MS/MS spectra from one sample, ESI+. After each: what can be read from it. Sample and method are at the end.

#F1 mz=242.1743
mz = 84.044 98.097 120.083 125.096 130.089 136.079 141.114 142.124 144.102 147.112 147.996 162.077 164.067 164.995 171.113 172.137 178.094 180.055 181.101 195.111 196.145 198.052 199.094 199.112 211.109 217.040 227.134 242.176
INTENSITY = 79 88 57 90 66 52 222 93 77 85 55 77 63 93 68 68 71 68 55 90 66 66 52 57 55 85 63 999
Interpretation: Low-mass fragments fit 171.113 C8H15N2O2+, 144.102 C7H14NO2+, 98.097 C6H12N+, 84.044 C4H6NO+. tR 2.6 min.

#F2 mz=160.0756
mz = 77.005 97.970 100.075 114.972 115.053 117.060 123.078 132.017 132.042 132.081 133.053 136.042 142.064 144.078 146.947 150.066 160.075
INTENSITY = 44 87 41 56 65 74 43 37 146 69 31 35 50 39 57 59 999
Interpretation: C10H10NO+; most likely C10H9NO as [M+H]+. No structure assigned. tR 2.6 min.

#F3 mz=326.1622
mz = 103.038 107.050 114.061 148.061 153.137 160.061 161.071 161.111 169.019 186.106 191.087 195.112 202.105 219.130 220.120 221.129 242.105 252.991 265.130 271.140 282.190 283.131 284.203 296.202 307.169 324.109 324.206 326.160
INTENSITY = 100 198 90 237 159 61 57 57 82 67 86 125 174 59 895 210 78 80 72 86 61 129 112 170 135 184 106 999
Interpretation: Low-mass fragments fit 148.061 C6H6N5+, 107.050 C7H7O+. tR 2.6 min.

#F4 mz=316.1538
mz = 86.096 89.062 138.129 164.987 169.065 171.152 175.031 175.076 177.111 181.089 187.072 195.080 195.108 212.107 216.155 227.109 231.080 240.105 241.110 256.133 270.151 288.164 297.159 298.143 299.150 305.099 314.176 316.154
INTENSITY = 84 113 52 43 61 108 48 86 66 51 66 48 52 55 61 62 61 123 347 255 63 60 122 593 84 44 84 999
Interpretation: Tentatively oxycodone, COc1ccc2c3c1OC1C(=O)CCC4(O)C(C2)N(C)CCC314 (C18H21NO4, [M+H]+). Likely class: Phenanthrenes and derivatives. tR 2.6 min.
Ranked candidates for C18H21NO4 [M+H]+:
- 0.58 oxycodone, COc1ccc2c3c1OC1C(=O)CCC4(O)C(C2)N(C)CCC314
- 0.07 CN1CCCC23c4c5ccc(O)c4OC2C(=O)CCC3(O)C1C5
- 0.04 CN1CCC23c4c5ccc(CO)c4OC2C(=O)CCC3(O)C1C5
- 0.04 CC1CN(C)C2Cc3ccc(O)c4c3C13C(O4)C(=O)CCC23O
- 0.27 not listed
Peaks:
- 316.154 = precursor
- 298.143 = C18H20NO3+ loss of H2O
- 256.133 = C16H18NO2+ loss of C2H4O2
- 241.110 = C15H15NO2+•
- 231.080 = C17H11O+ loss of CH11NO3
- 212.107 = C14H14NO+
- 195.080 = C14H11O+
- 175.076 = C11H11O2+
- 169.065 = C12H9O+
- 86.096 = C5H12N+

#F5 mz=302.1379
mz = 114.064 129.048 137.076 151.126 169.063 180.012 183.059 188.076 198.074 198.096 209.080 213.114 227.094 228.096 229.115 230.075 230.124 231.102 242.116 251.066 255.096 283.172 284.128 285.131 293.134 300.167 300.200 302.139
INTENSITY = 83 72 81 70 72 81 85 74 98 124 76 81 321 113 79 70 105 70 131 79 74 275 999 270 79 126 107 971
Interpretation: [M+H]+ of C17H19NO4; probably Oxymorphone, CN1CCC23c4c5ccc(O)c4OC2C(=O)CCC3(O)C1C5 or a near isomer. tR 2.6 min.
Ranked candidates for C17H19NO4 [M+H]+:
- 0.30 Noroxycodone, COc1ccc2c3c1OC1C(=O)CCC4(O)C(C2)NCCC314
- 0.23 Oxymorphone, CN1CCC23c4c5ccc(O)c4OC2C(=O)CCC3(O)C1C5
- 0.06 CN1CCC23c4c5ccc(O)c4CC1C2(O)CCC(=O)C3O5
- 0.41 not listed
Peaks:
- 302.139 = precursor
- 284.128 = C17H18NO3+ loss of H2O
- 231.102 = C14H15O3+ loss of C3H5NO
- 227.094 = C14H13NO2+•
- 209.080 = C11H13O4+ loss of C6H7N

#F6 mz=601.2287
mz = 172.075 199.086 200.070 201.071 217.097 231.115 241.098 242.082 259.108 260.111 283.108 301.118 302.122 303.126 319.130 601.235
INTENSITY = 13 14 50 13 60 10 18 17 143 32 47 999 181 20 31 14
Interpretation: C32H33N4O8+; most likely C16H16N2O4 as [2M+H]+. No structure assigned. This ion alone may not settle the call. tR 2.7 min.
Peaks:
- 601.235 = precursor
- 301.118 = C16H17N2O4+
- 283.108 = C16H15N2O3+
- 259.108 = C14H15N2O3+
- 217.097 = C12H13N2O2+
- 200.070 = C12H10NO2+

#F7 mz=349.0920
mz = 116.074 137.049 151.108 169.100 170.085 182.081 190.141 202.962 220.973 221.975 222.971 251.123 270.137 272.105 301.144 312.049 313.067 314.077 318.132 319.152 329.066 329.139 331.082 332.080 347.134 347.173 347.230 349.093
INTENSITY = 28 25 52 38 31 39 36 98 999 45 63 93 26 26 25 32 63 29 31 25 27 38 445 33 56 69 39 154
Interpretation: Mass differences fit H2O to 331.082. Low-mass fragments fit 151.108 C5H15N2O3+. tR 2.7 min.

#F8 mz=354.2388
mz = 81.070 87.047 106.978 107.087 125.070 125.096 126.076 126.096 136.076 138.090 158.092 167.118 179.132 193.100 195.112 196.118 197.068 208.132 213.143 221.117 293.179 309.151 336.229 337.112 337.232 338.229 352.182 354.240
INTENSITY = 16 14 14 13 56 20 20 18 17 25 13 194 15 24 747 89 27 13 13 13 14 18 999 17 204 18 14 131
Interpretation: C18H32N3O4+; most likely C18H31N3O4 as [M+H]+. No structure assigned. tR 2.7 min.

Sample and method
Source: Homo sapiens
Acquired on: maXis impact HD
Method: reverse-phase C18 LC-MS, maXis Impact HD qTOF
Material: stool (fecal swab)
Extract: 90% ethanol-water
Project: American Gut Phase 1 - Metabolomics
Keywords: human, stool, fecal, metabolome
